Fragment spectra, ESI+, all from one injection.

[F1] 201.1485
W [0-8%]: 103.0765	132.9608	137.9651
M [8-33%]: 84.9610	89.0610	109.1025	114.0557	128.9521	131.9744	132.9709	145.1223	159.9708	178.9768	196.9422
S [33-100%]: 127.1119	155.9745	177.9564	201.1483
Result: Peaks explained: 145.1223 C8H17O2+, 127.1119 C8H15O+. Ion formula probably C11H21O3+. tR 520 s.

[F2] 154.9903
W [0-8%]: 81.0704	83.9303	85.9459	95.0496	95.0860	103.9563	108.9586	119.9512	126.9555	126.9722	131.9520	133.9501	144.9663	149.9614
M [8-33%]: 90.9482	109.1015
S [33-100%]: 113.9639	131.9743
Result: Reads as inorganic or metal-containing ion. tR 519 s.

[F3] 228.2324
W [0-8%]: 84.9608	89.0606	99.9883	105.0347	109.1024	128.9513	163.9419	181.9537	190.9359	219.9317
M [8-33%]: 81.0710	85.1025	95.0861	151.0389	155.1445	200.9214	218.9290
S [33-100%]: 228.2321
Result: Reads as inorganic or metal-containing ion. A better scan would help confirm this. tR 519 s.

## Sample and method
Listed for the study as a whole: Homo sapiens, environmental samples
Instrument: Orbitrap (Q-Exactive)
Preparation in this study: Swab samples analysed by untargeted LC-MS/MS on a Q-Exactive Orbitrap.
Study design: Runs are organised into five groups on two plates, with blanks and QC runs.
Material: swab
